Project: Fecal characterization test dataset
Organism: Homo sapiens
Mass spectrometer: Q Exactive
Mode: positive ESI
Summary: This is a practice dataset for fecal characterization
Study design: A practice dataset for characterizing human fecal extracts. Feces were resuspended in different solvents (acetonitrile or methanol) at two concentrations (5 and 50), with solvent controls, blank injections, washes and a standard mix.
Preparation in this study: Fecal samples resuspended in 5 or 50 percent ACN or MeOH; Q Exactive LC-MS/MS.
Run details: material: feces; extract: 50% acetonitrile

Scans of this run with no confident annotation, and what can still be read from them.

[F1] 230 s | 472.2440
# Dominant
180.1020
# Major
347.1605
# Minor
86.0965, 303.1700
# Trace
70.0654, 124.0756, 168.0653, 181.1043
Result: Best ion formula, uncertain: C25H34N3O6+. This spectrum alone may not be enough to confirm it. (p = 0.81).
Chance of each structure for C25H33N3O6 [M+H]+: 14% O=C(C=Cc1ccc(O)c(O)c1)NCCCCNCCCNC(=O)CCc1ccc(O)c(O)c1; 3% NCCCCN(CCCNC(=O)CCc1ccc(O)c(O)c1)C(=O)C=Cc1ccc(O)c(O)c1 (in silico); 83% other

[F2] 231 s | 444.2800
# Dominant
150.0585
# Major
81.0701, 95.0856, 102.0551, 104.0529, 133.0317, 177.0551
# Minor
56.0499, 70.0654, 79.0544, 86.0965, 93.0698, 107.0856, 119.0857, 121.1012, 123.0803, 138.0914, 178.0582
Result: Low-mass fragments fit 138.0914 C8H12NO+, 121.1012 C9H13+, 107.0856 C8H11+, 102.0551 C4H8NO2+, 95.0856 C7H11+, 93.0698 C7H9+, 81.0701 C6H9+, 56.0499 C3H6N+. No formula scored well. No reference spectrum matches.

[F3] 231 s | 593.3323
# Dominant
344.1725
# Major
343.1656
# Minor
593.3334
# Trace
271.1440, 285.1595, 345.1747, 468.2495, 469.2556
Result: C33H45N4O6+; most likely C33H44N4O6 as [M+H]+. No structure assigned. (p = 0.74).
Chance of each structure for C33H44N4O6 [M+H]+: 16% CCC1=C(C)C(Cc2[nH]c(C=C3N=C(CC4NC(=O)C(C)C4CC)C(C)=C3CCC(=O)O)c(CCC(=O)O)c2C)NC1=O (in silico); 84% other

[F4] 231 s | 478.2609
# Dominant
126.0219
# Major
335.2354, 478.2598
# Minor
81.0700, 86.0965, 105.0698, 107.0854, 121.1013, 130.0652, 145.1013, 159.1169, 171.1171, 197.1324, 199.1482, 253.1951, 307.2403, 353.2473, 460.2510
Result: Losses from the precursor: H2O to 460.2510. C26H40NO5S+; most likely C26H43NO7S as [M+H-2H2O]+. No structure assigned. Likely class: Steroids and steroid derivatives. (p = 0.82).
Chance of each structure: 9% CC(=CCC(=O)NCCS(=O)(=O)O)C1CCC2C3C(O)C(O)C4CC(O)CCC4(C)C3CCC12C as [M+H-2H2O]+ (in silico); 5% CC(=CCC(=O)NCCS(=O)(=O)O)C1CCC2C3C(O)CC4CC(=O)CCC4(C)C3CCC12C as [M+H-H2O]+; 86% other

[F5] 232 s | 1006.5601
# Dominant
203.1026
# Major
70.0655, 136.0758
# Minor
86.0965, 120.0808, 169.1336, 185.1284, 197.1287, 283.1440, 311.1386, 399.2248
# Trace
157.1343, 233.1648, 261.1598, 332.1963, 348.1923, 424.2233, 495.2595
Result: Best ion formula, uncertain: C51H76N9O12+. (p = 0.74)

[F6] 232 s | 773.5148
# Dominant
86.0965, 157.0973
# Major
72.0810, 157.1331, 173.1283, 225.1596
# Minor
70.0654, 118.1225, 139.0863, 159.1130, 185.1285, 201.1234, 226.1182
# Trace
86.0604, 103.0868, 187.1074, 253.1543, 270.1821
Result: Best ion formula, uncertain: C36H69N8O10+. (p = 0.68)

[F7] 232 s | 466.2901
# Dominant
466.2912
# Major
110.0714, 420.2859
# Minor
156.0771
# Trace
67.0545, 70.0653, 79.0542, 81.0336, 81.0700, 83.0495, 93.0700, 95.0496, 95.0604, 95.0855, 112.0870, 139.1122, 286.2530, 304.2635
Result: Losses from the precursor: CH2O2 to 420.2859. Best ion formula, uncertain: C24H40N3O6+. (p = 0.64)

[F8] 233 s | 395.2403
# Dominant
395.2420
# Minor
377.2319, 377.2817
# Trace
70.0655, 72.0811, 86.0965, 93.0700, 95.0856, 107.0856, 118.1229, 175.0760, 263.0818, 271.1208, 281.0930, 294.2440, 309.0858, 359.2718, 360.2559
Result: Low-mass fragments fit 118.1229 C6H16NO+, 107.0856 C8H11+, 95.0856 C7H11+, 93.0700 C7H9+, 86.0965 C5H12N+, 72.0811 C4H10N+, 70.0655 C4H8N+. Often a marker: 86.0965 (leucine or isoleucine immonium), 70.0655 (proline immonium); isomers are possible. No formula scored well. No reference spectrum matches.
